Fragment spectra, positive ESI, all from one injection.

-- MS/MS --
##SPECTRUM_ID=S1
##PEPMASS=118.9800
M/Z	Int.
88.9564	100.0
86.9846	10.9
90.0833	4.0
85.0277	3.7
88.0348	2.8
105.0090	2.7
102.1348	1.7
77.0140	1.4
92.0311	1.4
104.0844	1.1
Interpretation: Reads as inorganic or metal-containing ion. A better scan would help confirm this. RT 846 s.

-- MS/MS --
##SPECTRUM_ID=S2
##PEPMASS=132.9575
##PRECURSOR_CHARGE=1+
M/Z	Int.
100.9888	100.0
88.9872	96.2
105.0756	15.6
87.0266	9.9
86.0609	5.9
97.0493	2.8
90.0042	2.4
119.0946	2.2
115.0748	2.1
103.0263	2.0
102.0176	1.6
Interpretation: Reads as inorganic or metal-containing ion. A better scan would help confirm this. RT 846 s.

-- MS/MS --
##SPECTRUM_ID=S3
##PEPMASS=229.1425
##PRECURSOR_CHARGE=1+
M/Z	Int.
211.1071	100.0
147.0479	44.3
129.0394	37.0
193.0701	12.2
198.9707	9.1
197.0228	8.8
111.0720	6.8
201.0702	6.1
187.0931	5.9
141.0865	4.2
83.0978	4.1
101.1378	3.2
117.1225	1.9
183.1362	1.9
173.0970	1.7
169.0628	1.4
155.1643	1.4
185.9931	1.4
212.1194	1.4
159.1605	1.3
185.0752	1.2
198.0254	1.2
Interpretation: Best ion formula, uncertain: C12H21O4+. A better scan would help confirm this. Much of the strong signal is not assigned to this ion. RT 846 s.

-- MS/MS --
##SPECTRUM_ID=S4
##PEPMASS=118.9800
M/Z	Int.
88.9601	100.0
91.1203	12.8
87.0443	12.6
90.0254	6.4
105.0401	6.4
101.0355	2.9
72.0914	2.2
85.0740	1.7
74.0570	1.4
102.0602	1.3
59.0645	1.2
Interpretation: Reads as inorganic or metal-containing ion. A better scan would help confirm this. RT 847 s.

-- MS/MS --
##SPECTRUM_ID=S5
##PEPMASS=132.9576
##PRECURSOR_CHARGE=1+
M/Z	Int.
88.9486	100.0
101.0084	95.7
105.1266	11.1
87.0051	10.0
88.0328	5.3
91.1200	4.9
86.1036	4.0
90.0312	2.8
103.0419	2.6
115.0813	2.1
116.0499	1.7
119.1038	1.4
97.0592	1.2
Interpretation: Reads as inorganic or metal-containing ion. A better scan would help confirm this. RT 847 s.

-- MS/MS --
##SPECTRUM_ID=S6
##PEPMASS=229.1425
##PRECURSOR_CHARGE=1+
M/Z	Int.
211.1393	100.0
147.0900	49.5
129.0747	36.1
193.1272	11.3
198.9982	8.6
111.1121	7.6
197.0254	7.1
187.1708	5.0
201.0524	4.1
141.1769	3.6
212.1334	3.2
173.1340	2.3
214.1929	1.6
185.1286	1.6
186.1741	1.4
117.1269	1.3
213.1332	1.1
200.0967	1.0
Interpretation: Best ion formula, uncertain: C12H21O4+. A better scan would help confirm this. Much of the strong signal is not assigned to this ion. RT 847 s.

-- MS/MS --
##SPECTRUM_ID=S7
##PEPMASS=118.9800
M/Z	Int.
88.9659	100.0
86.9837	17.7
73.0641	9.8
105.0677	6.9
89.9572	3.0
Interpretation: Reads as inorganic or metal-containing ion. RT 848 s.

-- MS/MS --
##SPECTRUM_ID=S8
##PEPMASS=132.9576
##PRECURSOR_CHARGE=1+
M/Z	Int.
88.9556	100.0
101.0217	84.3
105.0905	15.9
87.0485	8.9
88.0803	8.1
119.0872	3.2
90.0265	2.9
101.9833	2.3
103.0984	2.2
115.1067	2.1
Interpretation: Reads as inorganic or metal-containing ion. A better scan would help confirm this. RT 848 s.

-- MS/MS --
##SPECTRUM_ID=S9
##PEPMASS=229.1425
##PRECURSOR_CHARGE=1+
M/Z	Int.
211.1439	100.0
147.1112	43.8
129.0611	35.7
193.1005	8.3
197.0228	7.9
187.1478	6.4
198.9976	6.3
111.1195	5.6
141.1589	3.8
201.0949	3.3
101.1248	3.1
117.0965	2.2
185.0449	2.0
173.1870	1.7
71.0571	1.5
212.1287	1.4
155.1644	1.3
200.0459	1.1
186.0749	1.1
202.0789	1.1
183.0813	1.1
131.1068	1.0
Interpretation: Best ion formula, uncertain: C12H21O4+. A better scan would help confirm this. Much of the strong signal is not assigned to this ion. RT 848 s.

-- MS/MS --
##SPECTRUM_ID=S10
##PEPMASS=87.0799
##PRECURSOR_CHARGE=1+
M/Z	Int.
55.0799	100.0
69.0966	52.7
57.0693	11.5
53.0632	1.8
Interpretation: The ion is C5H11O+. A better scan would help confirm this. Much of the strong signal is not assigned to this ion. RT 849 s.

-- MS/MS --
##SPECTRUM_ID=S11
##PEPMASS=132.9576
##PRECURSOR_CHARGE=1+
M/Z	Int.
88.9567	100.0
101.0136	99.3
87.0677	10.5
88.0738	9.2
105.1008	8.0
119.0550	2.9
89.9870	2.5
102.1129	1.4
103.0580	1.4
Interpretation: Reads as inorganic or metal-containing ion. A better scan would help confirm this. RT 849 s.

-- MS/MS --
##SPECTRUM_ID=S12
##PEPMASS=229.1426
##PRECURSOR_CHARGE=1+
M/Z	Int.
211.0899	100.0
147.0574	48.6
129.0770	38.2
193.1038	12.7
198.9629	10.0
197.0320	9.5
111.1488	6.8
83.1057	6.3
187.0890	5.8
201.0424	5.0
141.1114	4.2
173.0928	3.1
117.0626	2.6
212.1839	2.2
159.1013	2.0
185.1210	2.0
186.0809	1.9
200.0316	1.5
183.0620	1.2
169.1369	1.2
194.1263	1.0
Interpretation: Best ion formula, uncertain: C12H21O4+. A better scan would help confirm this. Much of the strong signal is not assigned to this ion. RT 849 s.

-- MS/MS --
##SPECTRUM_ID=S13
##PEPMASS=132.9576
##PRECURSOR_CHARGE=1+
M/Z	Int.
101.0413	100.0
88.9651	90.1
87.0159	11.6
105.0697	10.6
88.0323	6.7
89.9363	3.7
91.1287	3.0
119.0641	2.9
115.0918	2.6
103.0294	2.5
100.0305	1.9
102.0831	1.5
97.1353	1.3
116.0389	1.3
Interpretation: Reads as inorganic or metal-containing ion. A better scan would help confirm this. RT 850 s.

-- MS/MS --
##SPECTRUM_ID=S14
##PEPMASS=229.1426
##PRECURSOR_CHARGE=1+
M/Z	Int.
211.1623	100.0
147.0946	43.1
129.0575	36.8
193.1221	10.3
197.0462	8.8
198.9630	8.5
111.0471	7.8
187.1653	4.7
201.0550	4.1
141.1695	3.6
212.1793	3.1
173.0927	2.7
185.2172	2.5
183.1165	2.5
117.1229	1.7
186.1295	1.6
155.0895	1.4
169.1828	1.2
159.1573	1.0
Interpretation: Best ion formula, uncertain: C12H21O4+. A better scan would help confirm this. Much of the strong signal is not assigned to this ion. RT 850 s.

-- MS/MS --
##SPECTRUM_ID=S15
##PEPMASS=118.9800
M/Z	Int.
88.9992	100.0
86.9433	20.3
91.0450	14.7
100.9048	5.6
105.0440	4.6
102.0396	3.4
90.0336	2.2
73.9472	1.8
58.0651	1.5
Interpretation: Reads as inorganic or metal-containing ion. A better scan would help confirm this. RT 851 s.

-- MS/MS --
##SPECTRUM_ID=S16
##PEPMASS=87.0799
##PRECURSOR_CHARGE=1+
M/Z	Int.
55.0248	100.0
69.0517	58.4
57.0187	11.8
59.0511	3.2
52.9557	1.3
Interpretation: The ion is C5H11O+. A better scan would help confirm this. Much of the strong signal is not assigned to this ion. RT 851 s.

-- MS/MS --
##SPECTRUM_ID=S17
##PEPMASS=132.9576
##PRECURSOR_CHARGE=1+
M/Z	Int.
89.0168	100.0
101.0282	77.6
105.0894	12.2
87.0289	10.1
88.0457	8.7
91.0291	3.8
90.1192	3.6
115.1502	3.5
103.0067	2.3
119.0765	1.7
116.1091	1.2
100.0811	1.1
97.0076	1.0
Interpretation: Reads as inorganic or metal-containing ion. A better scan would help confirm this. RT 851 s.

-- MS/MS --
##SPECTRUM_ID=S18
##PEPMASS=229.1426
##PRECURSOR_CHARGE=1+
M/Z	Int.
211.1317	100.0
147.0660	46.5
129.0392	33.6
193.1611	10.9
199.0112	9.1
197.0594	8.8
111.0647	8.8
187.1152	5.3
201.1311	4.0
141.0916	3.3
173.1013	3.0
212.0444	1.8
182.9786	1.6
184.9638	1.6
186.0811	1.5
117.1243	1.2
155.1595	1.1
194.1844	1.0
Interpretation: Best ion formula, uncertain: C12H21O4+. A better scan would help confirm this. RT 851 s.
Peak assignments: 147.0660 C6H11O4+ (C6H10 lost); 211.1317 C12H19O3+ (H2O lost)

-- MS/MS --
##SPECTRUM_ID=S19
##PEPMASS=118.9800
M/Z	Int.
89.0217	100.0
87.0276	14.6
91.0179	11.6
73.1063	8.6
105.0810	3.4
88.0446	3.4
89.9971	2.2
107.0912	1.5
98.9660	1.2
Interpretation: Reads as inorganic or metal-containing ion. A better scan would help confirm this. RT 852 s.

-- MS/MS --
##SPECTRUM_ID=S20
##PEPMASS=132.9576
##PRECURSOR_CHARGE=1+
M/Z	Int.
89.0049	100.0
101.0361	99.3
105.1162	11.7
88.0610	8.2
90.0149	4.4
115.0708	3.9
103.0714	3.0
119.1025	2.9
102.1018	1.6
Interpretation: Reads as inorganic or metal-containing ion. A better scan would help confirm this. RT 852 s.

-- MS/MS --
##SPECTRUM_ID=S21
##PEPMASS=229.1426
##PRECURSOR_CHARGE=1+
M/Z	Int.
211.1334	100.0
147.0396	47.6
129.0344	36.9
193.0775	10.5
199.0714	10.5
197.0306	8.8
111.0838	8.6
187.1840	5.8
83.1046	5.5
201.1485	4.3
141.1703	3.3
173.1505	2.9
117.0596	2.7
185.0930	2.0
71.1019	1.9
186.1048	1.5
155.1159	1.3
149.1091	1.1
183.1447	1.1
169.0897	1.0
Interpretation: The ion is C12H21O4+. A better scan would help confirm this. Much of the strong signal is not assigned to this ion. RT 853 s.

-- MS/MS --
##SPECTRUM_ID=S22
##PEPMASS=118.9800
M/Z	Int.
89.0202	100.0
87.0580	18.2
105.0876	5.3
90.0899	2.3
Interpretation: Reads as inorganic or metal-containing ion. A better scan would help confirm this. RT 853 s.

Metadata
Sample origin: Homo sapiens
Mass spectrometer: LTQ Orbitrap Velos (Thermo Scientific)
Material: maternal plasma
Project: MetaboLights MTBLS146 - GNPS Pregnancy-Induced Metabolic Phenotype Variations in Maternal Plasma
Tags: Homo sapiens
